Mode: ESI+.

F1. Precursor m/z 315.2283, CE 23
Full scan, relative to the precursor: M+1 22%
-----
103.085,39;
109.063,1000 "C7H9O+";
110.065,75;
119.083,44;
123.079,115 "C8H11O+";
133.097,34;
135.115,47 "C10H15+";
161.129,32;
169.097,37;
177.126,62 "C12H17O+";
186.128,38;
202.166,40;
209.125,32;
225.157,39;
227.179,38;
228.177,31;
229.187,37;
253.146,31;
256.275,36;
257.118,71;
297.214,75;
315.227,111 "C21H31O2+ (precursor)"
-----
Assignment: Composition C21H31O2+; not identified further. This scan alone may not settle the call. tR 644 s.

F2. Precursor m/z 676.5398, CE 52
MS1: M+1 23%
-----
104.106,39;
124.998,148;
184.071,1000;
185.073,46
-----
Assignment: Likely the lipid SM 32:1;O2 (C37H75N2O6P, [M+H]+). The selected precursor is its M+1 isotope peak. tR 644 s.

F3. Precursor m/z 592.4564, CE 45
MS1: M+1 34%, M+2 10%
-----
104.106,1000 "C5H14NO+";
107.047,52;
109.100,51 "C8H13+";
113.059,28;
119.085,32;
121.067,39;
124.999,218;
132.089,108;
133.096,45;
135.080,27;
147.074,40;
150.113,56;
151.091,52;
156.169,61;
166.058,171;
170.114,36;
183.136,137 "C11H19O2+";
184.072,282 "C9H12O4+•";
203.138,26;
208.217,56;
247.202,27;
448.198,72
-----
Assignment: Tentative composition C32H66NO6S+. The call may need more than this one scan. tR 646 s.
Chance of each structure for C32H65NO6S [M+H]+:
  CC(C)CCCCCCCCCCCC(O)C(CS(=O)(=O)O)NC(=O)C(O)CCCCCCCCCCC(C)C (0.25)
  CCCCCCCCCCCCCCC(O)C(CS(=O)(=O)O)NC(=O)C(O)CCCCCCCCCCCCC (0.09)
  none of these (0.66)

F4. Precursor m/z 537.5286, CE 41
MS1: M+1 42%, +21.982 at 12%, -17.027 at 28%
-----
135.117,24;
142.155,35;
156.172,144;
242.278,118;
242.300,25;
254.244,42;
254.279,62;
256.257,64;
264.263,48;
278.278,25;
281.259,43;
281.291,104;
282.275,1000 "C18H36NO+";
283.276,84;
309.271,42;
310.306,45 "C20H40NO+"
-----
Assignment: Tentatively N-[2-(hexadecanoylamino)ethyl]hexadecanamide, CCCCCCCCCCCCCCCC(=O)NCCNC(=O)CCCCCCCCCCCCCCC or a related isomer (C34H68N2O2, [M+H]+). Class: Fatty Acyls. This scan alone may not settle the call. tR 646 s.
Chance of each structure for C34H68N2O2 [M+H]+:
  N-[2-(hexadecanoylamino)ethyl]hexadecanamide, CCCCCCCCCCCCCCCC(=O)NCCNC(=O)CCCCCCCCCCCCCCC (0.59)
  none of these (0.41)

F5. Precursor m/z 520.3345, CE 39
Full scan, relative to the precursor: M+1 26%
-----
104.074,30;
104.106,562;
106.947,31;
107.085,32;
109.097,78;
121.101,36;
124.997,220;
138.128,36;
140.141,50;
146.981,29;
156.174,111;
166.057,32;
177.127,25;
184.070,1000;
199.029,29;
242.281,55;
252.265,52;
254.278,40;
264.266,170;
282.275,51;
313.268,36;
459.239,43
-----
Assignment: Composition C26H51NO7P+; not identified further. This scan alone may not settle the call. tR 646 s.

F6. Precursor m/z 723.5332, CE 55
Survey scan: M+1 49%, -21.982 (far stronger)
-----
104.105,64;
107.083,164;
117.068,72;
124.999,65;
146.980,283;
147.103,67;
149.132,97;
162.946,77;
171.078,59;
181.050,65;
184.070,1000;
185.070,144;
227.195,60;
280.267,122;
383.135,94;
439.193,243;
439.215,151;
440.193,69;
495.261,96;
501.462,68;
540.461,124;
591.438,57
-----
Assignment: Composition C39H77N2NaO6P+; not identified further. This ion alone may not settle the call. tR 646 s.

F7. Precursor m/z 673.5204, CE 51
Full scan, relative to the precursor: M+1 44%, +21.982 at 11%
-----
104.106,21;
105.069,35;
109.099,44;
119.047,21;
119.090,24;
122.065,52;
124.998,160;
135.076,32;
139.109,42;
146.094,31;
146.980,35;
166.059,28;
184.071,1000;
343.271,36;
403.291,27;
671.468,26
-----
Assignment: Composition C37H74N2O6P+; not identified further. tR 646 s.

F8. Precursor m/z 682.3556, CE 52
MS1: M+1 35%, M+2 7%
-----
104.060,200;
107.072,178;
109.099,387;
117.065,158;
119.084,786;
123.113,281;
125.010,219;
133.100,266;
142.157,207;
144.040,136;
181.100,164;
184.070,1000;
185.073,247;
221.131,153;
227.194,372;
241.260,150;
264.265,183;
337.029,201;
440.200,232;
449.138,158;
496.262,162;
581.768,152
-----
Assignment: By mass alone: 142.157 C9H20N+, 133.100 C10H13+, 119.084 C9H11+, 117.065 C4H9N2O2+. No confident formula. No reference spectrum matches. tR 646 s.

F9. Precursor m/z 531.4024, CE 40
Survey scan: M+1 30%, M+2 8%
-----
102.090,34;
104.999,1000 "C3H5O2S+";
106.002,57;
111.079,35;
115.017,21;
115.050,37;
119.082,30;
121.009,28;
129.092,26;
166.936,35;
249.181,21;
264.261,22;
283.260,25;
431.246,39;
472.189,55;
499.243,34
-----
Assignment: Tentative composition C30H59O5S+. tR 649 s.
Chance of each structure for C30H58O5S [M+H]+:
  Didodecyl 3,3'-sulphinylbispropionate, CCCCCCCCCCCCOC(=O)CC[S+]([O-])CCC(=O)OCCCCCCCCCCCC (0.39)
  none of these (0.61)

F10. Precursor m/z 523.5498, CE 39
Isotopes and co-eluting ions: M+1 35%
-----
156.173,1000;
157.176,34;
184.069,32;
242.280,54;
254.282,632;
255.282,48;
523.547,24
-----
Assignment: By mass alone: 156.173 C10H22N+. Tentative formulas, best first: C34H71N2O+ 0.23. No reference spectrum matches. tR 655 s.

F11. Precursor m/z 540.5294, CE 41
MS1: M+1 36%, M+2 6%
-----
102.090,194;
103.093,29;
109.098,24;
256.261,1000 "C16H34NO+";
257.263,112;
274.270,67;
283.260,145 "C18H35O2+";
284.290,253;
302.297,26;
311.290,604;
312.292,58;
540.532,39 "C34H70NO3+ (precursor)"
-----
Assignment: Tentative composition C34H70NO3+. The call may need more than this one scan. tR 656 s.

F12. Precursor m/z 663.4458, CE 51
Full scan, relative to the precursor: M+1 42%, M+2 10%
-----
109.103,59;
131.083,85;
147.117,38;
172.171,81;
251.041,140;
327.073,698;
327.325,42;
330.897,34;
341.088,90;
348.226,60;
383.083,110;
383.135,862 "C22H24O4P+";
439.010,83;
439.090,88;
439.197,1000 "C26H32O4P+";
439.855,23;
495.260,805 "C30H40O4P+"
-----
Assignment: [M+H]+ of C42H63O4P, probably Tris(2,4-di-tert-butylphenyl)phosphate, CC(C)(C)c1ccc(OP(=O)(Oc2ccc(C(C)(C)C)cc2C(C)(C)C)Oc2ccc(C(C)(C)C)cc2C(C)(C)C)c(C(C)(C)C)c1. This scan alone may not settle the call. tR 659 s.
Chance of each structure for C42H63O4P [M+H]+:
  Tris(2,4-di-tert-butylphenyl)phosphate, CC(C)(C)c1ccc(OP(=O)(Oc2ccc(C(C)(C)C)cc2C(C)(C)C)Oc2ccc(C(C)(C)C)cc2C(C)(C)C)c(C(C)(C)C)c1 (0.77)
  tris(3,5-ditert-butylphenyl) phosphate, CC(C)(C)c1cc(OP(=O)(Oc2cc(C(C)(C)C)cc(C(C)(C)C)c2)Oc2cc(C(C)(C)C)cc(C(C)(C)C)c2)cc(C(C)(C)C)c1 (0.03)
  none of these (0.20)

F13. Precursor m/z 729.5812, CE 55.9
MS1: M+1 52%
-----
111.077,24;
124.998,176;
139.107,20;
146.978,24;
168.144,34;
184.071,1000 "C5H15NO4P+";
185.075,44
-----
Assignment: C41H82N2O6P+; most likely C41H81N2O6P as [M+H]+. No structure assigned. tR 659 s.

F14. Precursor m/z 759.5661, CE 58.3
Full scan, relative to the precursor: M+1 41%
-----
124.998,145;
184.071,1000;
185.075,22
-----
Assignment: Likely the lipid PC 34:2 (C42H80NO8P, [M+H]+). The selected precursor is its M+1 isotope peak. tR 666 s.

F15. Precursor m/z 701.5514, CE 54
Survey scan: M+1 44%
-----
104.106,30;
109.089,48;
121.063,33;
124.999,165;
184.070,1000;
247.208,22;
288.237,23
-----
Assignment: Composition C39H78N2O6P+; not identified further. This scan alone may not settle the call. tR 666 s.

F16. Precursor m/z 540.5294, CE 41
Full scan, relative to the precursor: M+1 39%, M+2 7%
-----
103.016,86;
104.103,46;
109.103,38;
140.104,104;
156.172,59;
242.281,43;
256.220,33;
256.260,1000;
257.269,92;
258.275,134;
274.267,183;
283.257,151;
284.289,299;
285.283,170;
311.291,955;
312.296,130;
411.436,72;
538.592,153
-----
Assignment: Tentative formulas, best first: C34H70NO3+ 0.30. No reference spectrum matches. tR 667 s.

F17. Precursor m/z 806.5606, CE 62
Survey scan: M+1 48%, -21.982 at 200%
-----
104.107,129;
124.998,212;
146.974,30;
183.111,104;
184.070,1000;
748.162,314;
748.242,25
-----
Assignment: Composition C46H81NO8P+; not identified further. This scan alone may not settle the call. tR 670 s.

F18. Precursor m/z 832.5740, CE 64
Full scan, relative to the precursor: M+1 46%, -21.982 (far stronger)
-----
105.067,39;
119.131,36;
120.087,56;
125.000,123 "C2H6O4P+";
146.979,64;
173.130,49;
184.047,63;
184.070,1000 "C9H12O4+•";
218.146,22;
282.276,35
-----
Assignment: Composition C48H83NO8P+; not identified further. This scan alone may not settle the call. tR 677 s.

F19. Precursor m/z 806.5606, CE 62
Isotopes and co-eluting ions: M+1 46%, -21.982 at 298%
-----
109.100,75 "C8H13+";
123.113,78;
124.996,239;
146.980,63;
184.071,1000 "C5H15NO4P+";
239.247,53
-----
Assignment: C46H81NO8P+; most likely C46H80NO8P as [M+H]+. No structure assigned. This scan alone may not settle the call. tR 679 s.

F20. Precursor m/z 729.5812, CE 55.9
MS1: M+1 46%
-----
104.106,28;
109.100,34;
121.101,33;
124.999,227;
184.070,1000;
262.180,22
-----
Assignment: Composition C41H82N2O6P+; not identified further. tR 681 s.

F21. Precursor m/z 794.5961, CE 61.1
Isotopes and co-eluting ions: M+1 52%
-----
124.999,161 "C2H6O4P+";
184.071,1000 "C9H12O4+•"
-----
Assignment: Tentative composition C46H85NO7P+. tR 683 s.

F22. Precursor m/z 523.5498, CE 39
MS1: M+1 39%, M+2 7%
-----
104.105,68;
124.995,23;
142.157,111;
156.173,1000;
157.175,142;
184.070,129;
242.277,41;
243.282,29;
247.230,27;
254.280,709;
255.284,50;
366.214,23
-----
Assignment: By mass alone: 156.173 C10H22N+, 104.105 C5H14NO+. No confident formula. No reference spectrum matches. tR 683 s.

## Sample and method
Source: Homo sapiens
MS platform: Agilent 6550 QTOF
Method: RPLC positive mode
Material: follicular fluid
Run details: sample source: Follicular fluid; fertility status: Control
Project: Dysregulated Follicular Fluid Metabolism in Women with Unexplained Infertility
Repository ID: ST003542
